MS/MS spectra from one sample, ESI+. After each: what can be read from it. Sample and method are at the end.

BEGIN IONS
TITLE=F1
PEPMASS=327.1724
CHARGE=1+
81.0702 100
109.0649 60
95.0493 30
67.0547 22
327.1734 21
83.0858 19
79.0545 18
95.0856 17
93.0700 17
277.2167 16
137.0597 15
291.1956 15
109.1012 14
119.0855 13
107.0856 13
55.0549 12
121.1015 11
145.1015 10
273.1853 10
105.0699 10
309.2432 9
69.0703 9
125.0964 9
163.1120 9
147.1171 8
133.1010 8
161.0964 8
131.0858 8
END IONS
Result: Ranked ion formulas (unconfirmed): C17H28O4P+ (84% of fragment height). Top candidate: [M+H]+ of C17H27O4P. Under C17H28O4P+: fragments: 163.1120 C11H15O+, 161.0964 C11H13O+, 147.1171 C11H15+, 145.1015 C11H13+, 133.1010 C10H13+, 131.0858 C10H11+, 125.0964 C8H13O+, 121.1015 C9H13+, 119.0855 C9H11+, 109.1012 C8H13+, 109.0649 C7H9O+, 107.0856 C8H11+, 105.0699 C8H9+, 95.0856 C7H11+, 95.0493 C6H7O+, 93.0700 C7H9+, 83.0858 C6H11+, 81.0702 C6H9+, 79.0545 C6H7+, 69.0703 C5H9+, 67.0547 C5H7+, 55.0549 C4H7+. RT = 10.2 min

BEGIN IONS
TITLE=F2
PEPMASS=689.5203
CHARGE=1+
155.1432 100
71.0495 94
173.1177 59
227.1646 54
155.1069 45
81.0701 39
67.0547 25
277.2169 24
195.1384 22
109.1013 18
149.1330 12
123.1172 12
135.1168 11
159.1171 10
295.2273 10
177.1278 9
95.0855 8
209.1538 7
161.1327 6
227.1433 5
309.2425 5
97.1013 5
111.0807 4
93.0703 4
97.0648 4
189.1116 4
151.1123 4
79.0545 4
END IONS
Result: Tentative composition C38H73O10+. RT = 10.3 min.
Peak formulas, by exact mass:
- 309.2425: C19H33O3+
- 295.2273: C18H31O3+
- 277.2169: C18H29O2+
- 227.1646: C13H23O3+
- 227.1433: C16H19O+
- 209.1538: C13H21O2+
- 195.1384: C12H19O2+
- 189.1116: C9H17O4+
- 177.1278: C12H17O+
- 173.1177: C9H17O3+
- 161.1327: C12H17+
- 159.1171: C12H15+
- 155.1432: C10H19O+
- 155.1069: C9H15O2+
- 149.1330: C11H17+
- 135.1168: C10H15+
- 123.1172: C9H15+
- 111.0807: C7H11O+
- 109.1013: C8H13+
- 97.1013: C7H13+
- 97.0648: C6H9O+
- 95.0855: C7H11+
- 93.0703: C7H9+
- 81.0701: C6H9+
- 71.0495: C4H7O+
- 67.0547: C5H7+

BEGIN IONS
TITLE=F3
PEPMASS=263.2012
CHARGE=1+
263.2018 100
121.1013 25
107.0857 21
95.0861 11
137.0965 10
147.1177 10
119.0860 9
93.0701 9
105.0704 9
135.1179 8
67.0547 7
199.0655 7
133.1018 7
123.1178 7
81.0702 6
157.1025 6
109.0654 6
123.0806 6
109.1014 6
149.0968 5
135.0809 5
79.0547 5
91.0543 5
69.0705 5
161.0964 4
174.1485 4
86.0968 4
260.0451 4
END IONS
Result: By mass alone: 149.0968 C10H13O+, 147.1177 C11H15+, 137.0965 C9H13O+, 135.0809 C9H11O+, 133.1018 C10H13+, 123.0806 C8H11O+, 121.1013 C9H13+, 119.0860 C9H11+, 109.1014 C8H13+, 109.0654 C7H9O+, 107.0857 C8H11+, 105.0704 C8H9+, 95.0861 C7H11+, 93.0701 C7H9+, 91.0543 C7H7+, 86.0968 C5H12N+, 81.0702 C6H9+, 79.0547 C6H7+, 69.0705 C5H9+, 67.0547 C5H7+. Possible markers: 91.0543 (benzyl or tropylium), 86.0968 (leucine or isoleucine immonium). RT = 10.4 min

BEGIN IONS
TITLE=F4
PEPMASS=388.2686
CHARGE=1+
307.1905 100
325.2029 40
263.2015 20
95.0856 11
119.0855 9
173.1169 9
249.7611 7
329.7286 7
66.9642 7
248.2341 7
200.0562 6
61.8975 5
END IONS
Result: By mass alone: 119.0855 C9H11+, 95.0856 C7H11+. RT = 10.4 min

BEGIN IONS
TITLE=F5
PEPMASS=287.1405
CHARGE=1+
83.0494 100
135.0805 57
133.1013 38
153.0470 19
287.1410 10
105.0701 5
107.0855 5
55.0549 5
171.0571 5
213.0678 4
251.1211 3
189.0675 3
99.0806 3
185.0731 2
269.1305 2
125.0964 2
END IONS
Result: Ranked ion formulas (unconfirmed): C14H24O4P+ (94% of fragment height). Top candidate: [M+H]+ of C14H23O4P. Under C14H24O4P+: assigned ions: 213.0678 C10H14O3P+, 135.0805 C9H11O+, 133.1013 C10H13+, 107.0855 C8H11+, 105.0701 C8H9+, 83.0494 C5H7O+, 55.0549 C4H7+. RT = 10.5 min

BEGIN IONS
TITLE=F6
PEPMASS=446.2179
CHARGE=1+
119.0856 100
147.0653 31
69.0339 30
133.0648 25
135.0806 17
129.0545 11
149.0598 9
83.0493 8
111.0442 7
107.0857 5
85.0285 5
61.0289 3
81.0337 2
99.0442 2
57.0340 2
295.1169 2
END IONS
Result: Tentative composition C24H32NO7+. This ion alone may not settle the call. RT = 10.5 min.
Peak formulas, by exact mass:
- 149.0598: C9H9O2+
- 147.0653: C6H11O4+
- 135.0806: C9H11O+
- 133.0648: C9H9O+
- 129.0545: C6H9O3+
- 119.0856: C9H11+
- 111.0442: C6H7O2+
- 107.0857: C8H11+
- 85.0285: C4H5O2+
- 83.0493: C5H7O+
- 69.0339: C4H5O+

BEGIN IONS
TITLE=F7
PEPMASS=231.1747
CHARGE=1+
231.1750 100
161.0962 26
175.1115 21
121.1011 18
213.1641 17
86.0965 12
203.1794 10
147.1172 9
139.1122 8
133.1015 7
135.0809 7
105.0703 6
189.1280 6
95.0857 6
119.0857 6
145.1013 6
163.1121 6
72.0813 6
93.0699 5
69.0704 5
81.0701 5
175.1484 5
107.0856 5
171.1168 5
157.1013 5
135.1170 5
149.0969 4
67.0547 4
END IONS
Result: Losses from the precursor: H2O to 213.1641, CO to 203.1794, C3H6 to 189.1280, C4H8 to 175.1115. By mass alone: 171.1168 C13H15+, 163.1121 C11H15O+, 157.1013 C12H13+, 149.0969 C10H13O+, 147.1172 C11H15+, 145.1013 C11H13+, 139.1122 C9H15O+, 135.1170 C10H15+, 135.0809 C9H11O+, 133.1015 C10H13+, 121.1011 C9H13+, 119.0857 C9H11+, 107.0856 C8H11+, 105.0703 C8H9+, 95.0857 C7H11+, 93.0699 C7H9+, 81.0701 C6H9+, 69.0704 C5H9+, 67.0547 C5H7+. RT = 10.6 min

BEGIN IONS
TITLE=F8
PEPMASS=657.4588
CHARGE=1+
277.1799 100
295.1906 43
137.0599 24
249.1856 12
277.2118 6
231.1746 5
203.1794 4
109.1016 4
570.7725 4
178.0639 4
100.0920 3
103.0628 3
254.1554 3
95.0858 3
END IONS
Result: Ranked ion formulas (unconfirmed): C37H61N4O6+ (84% of fragment height). RT = 10.6 min

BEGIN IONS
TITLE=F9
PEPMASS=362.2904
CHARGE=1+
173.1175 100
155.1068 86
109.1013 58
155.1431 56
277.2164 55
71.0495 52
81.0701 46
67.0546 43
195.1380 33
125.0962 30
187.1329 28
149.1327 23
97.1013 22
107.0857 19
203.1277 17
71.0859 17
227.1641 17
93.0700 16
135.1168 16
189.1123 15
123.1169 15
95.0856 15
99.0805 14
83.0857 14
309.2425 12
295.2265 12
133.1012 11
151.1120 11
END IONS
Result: Likely formula C19H36O5 ([M+NH4]+, ion C19H40NO5+). RT = 10.6 min.
Peak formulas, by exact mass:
- 309.2425: C19H33O3+ (2 H2O + NH3 lost)
- 295.2265: C18H31O3+ (CH9NO2 lost)
- 277.2164: C18H29O2+ (CH11NO3 lost)
- 203.1277: C10H19O4+
- 195.1380: C12H19O2+
- 189.1123: C9H17O4+
- 187.1329: C10H19O3+
- 173.1175: C9H17O3+
- 155.1431: C10H19O+
- 155.1068: C9H15O2+
- 151.1120: C10H15O+
- 149.1327: C11H17+
- 135.1168: C10H15+
- 133.1012: C10H13+
- 125.0962: C8H13O+
- 123.1169: C9H15+
- 109.1013: C8H13+
- 107.0857: C8H11+
- 99.0805: C6H11O+
- 97.1013: C7H13+
- 95.0856: C7H11+
- 93.0700: C7H9+
- 83.0857: C6H11+
- 81.0701: C6H9+
- 71.0859: C5H11+
- 71.0495: C4H7O+
- 67.0546: C5H7+

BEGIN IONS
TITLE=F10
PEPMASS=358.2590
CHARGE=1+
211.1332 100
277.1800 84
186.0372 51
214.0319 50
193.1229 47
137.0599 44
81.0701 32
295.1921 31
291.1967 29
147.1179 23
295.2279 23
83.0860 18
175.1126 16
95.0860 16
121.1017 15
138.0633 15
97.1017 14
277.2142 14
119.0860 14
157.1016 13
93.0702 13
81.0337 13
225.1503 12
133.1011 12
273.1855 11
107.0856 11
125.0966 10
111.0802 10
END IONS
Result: Likely formula C19H32O5 ([M+NH4]+, ion C19H36NO5+). RT = 10.6 min.
Peak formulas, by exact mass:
- 295.2279: C18H31O3+ (CH5NO2 lost)
- 291.1967: C18H27O3+ (CH9NO2 lost)
- 277.1800: C17H25O3+ (C2H11NO2 lost)
- 273.1855: C18H25O2+ (CH11NO3 lost)
- 211.1332: C12H19O3+
- 193.1229: C12H17O2+
- 175.1126: C12H15O+
- 157.1016: C12H13+
- 147.1179: C11H15+
- 137.0599: C8H9O2+
- 133.1011: C10H13+
- 125.0966: C8H13O+
- 121.1017: C9H13+
- 119.0860: C9H11+
- 111.0802: C7H11O+
- 107.0856: C8H11+
- 97.1017: C7H13+
- 95.0860: C7H11+
- 93.0702: C7H9+
- 83.0860: C6H11+
- 81.0701: C6H9+
- 81.0337: C5H5O+

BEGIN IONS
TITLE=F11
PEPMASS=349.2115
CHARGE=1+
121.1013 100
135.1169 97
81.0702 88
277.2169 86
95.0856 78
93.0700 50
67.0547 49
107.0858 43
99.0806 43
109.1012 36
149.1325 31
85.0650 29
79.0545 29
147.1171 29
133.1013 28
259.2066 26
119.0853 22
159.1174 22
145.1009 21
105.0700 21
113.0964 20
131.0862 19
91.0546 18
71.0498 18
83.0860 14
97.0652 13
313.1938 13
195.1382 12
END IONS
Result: Ranked ion formulas (unconfirmed): C19H29N2O4+ (100% of fragment height). By mass alone: 159.1174 C12H15+, 149.1325 C11H17+, 147.1171 C11H15+, 145.1009 C11H13+, 135.1169 C10H15+, 133.1013 C10H13+, 131.0862 C10H11+, 121.1013 C9H13+, 119.0853 C9H11+, 113.0964 C7H13O+, 109.1012 C8H13+, 107.0858 C8H11+, 105.0700 C8H9+, 99.0806 C6H11O+, 97.0652 C6H9O+, 95.0856 C7H11+, 93.0700 C7H9+, 91.0546 C7H7+, 85.0650 C5H9O+, 83.0860 C6H11+, 81.0702 C6H9+, 79.0545 C6H7+, 71.0498 C4H7O+, 67.0547 C5H7+. Possible markers: 91.0546 (benzyl or tropylium). RT = 10.7 min

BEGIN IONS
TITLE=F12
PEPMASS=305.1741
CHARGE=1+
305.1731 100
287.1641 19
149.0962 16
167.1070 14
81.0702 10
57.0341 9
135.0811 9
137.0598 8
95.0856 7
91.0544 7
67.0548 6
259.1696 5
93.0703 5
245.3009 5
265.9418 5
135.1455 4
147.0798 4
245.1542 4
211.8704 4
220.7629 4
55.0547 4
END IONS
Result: Tentative composition C16H26NaO4+. This ion alone may not settle the call. RT = 10.7 min.
Peak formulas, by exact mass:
- 305.1731: C16H26NaO4+ precursor
- 245.1542: C16H21O2+ (H5NaO2 lost)
- 167.1070: C10H15O2+
- 149.0962: C10H13O+
- 147.0798: C10H11O+
- 137.0598: C8H9O2+
- 135.0811: C9H11O+
- 95.0856: C7H11+
- 93.0703: C7H9+
- 91.0544: C7H7+
- 81.0702: C6H9+
- 67.0548: C5H7+
- 57.0341: C3H5O+
- 55.0547: C4H7+

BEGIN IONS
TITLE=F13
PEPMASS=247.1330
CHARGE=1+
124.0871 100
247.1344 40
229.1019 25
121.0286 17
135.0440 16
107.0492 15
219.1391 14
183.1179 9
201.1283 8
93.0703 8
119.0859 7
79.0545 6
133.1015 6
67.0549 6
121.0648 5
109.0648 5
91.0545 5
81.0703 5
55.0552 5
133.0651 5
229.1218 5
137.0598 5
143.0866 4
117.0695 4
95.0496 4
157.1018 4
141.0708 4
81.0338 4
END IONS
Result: Tentative composition C15H19O3+. RT = 10.7 min

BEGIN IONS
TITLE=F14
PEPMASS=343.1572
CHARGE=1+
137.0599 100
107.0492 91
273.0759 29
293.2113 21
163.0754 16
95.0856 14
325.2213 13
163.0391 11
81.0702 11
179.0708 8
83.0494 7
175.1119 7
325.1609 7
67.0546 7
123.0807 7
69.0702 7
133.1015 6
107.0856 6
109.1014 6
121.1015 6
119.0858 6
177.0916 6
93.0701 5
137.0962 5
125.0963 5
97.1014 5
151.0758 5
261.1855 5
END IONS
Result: Ranked ion formulas (unconfirmed): C17H27O5S+ (79% of fragment height). By mass alone: 137.0962 C9H13O+, 133.1015 C10H13+, 125.0963 C8H13O+, 123.0807 C8H11O+, 121.1015 C9H13+, 119.0858 C9H11+, 109.1014 C8H13+, 107.0856 C8H11+, 107.0492 C7H7O+, 95.0856 C7H11+, 93.0701 C7H9+, 83.0494 C5H7O+, 81.0702 C6H9+, 69.0702 C5H9+, 67.0546 C5H7+. RT = 10.8 min

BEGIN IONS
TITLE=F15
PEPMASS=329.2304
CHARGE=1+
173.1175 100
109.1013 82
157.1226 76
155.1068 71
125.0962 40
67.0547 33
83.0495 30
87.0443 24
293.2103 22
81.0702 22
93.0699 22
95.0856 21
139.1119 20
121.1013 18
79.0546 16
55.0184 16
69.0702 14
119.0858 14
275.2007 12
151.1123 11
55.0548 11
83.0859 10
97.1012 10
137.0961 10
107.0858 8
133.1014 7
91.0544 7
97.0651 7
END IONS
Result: Ranked ion formulas (unconfirmed): C16H34NaO5+ (92% of fragment height). Losses from the precursor: 2 H2O to 293.2103. By mass alone: 137.0961 C9H13O+, 133.1014 C10H13+, 125.0962 C8H13O+, 121.1013 C9H13+, 119.0858 C9H11+, 109.1013 C8H13+, 107.0858 C8H11+, 97.1012 C7H13+, 97.0651 C6H9O+, 95.0856 C7H11+, 93.0699 C7H9+, 91.0544 C7H7+, 87.0443 C4H7O2+, 83.0859 C6H11+, 83.0495 C5H7O+, 81.0702 C6H9+, 79.0546 C6H7+, 69.0702 C5H9+, 67.0547 C5H7+, 55.0548 C4H7+, 55.0184 C3H3O+. RT = 10.8 min

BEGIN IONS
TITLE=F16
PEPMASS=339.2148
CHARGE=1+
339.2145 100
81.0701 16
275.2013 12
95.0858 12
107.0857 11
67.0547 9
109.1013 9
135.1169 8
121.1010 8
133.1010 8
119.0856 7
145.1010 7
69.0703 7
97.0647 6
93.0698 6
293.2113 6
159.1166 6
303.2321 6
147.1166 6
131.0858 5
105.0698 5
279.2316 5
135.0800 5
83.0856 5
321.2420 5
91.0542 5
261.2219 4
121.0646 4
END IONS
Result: Tentative composition C17H32NaO5+. This ion alone may not settle the call. RT = 10.8 min.
Peak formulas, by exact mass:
- 339.2145: C17H32NaO5+ precursor
- 159.1166: C12H15+
- 147.1166: C11H15+
- 145.1010: C11H13+
- 135.1169: C10H15+
- 135.0800: C9H11O+
- 133.1010: C10H13+
- 131.0858: C10H11+
- 121.1010: C9H13+
- 121.0646: C8H9O+
- 119.0856: C9H11+
- 109.1013: C8H13+
- 107.0857: C8H11+
- 105.0698: C8H9+
- 97.0647: C6H9O+
- 95.0858: C7H11+
- 93.0698: C7H9+
- 91.0542: C7H7+
- 83.0856: C6H11+
- 81.0701: C6H9+
- 69.0703: C5H9+
- 67.0547: C5H7+

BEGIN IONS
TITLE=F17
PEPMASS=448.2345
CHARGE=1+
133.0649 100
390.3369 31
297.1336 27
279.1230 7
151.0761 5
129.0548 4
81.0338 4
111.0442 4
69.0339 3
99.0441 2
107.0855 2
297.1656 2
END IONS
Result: Likely formula C24H30O7 ([M+NH4]+, ion C24H34NO7+). RT = 10.8 min.
Peak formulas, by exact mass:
- 297.1336: C15H21O6+
- 279.1230: C15H19O5+
- 151.0761: C9H11O2+
- 133.0649: C9H9O+
- 129.0548: C6H9O3+
- 81.0338: C5H5O+

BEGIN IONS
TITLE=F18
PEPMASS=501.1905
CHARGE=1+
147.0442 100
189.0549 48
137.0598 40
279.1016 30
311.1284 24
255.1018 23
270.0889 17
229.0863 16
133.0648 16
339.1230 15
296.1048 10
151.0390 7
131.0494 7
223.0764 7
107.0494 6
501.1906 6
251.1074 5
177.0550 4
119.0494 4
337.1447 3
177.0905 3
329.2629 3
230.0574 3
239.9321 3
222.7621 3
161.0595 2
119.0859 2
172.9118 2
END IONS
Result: Tentative composition C30H29O7+. RT = 10.9 min.
Peak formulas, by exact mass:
- 501.1906: C30H29O7+ precursor
- 339.1230: C20H19O5+
- 311.1284: C19H19O4+
- 296.1048: C18H16O4+•
- 279.1016: C18H15O3+
- 270.0889: C16H14O4+•
- 255.1018: C16H15O3+
- 251.1074: C17H15O2+
- 229.0863: C14H13O3+
- 223.0764: C15H11O2+
- 189.0549: C11H9O3+
- 151.0390: C8H7O3+
- 147.0442: C9H7O2+
- 137.0598: C8H9O2+
- 133.0648: C9H9O+
- 131.0494: C9H7O+
- 107.0494: C7H7O+

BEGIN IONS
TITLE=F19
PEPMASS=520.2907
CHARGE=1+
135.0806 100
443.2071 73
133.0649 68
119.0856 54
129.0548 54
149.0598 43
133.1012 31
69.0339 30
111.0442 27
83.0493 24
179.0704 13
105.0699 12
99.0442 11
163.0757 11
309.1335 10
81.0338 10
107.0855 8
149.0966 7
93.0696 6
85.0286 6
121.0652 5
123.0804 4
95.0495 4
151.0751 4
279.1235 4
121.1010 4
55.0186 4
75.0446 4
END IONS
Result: Likely formula C28H38O8 ([M+NH4]+, ion C28H42NO8+). RT = 10.9 min.
Peak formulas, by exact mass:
- 443.2071: C25H31O7+ (C3H11NO lost)
- 309.1335: C16H21O6+
- 279.1235: C15H19O5+
- 179.0704: C10H11O3+
- 163.0757: C10H11O2+
- 151.0751: C9H11O2+
- 149.0966: C10H13O+
- 149.0598: C9H9O2+
- 135.0806: C9H11O+
- 133.1012: C10H13+
- 133.0649: C9H9O+
- 129.0548: C6H9O3+
- 123.0804: C8H11O+
- 121.1010: C9H13+
- 121.0652: C8H9O+
- 119.0856: C9H11+
- 111.0442: C6H7O2+
- 107.0855: C8H11+
- 105.0699: C8H9+
- 99.0442: C5H7O2+
- 95.0495: C6H7O+
- 93.0696: C7H9+
- 85.0286: C4H5O2+
- 83.0493: C5H7O+
- 81.0338: C5H5O+
- 69.0339: C4H5O+

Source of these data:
Source given for the study: 818|Bacteroides thetaiotaomicron
Mass spectrometer: Q Exactive
Treatment: Pickles extract
Time: 0 h
Medium: PSB
Extract: C18 SPE, methanol-water (1:1)
Method: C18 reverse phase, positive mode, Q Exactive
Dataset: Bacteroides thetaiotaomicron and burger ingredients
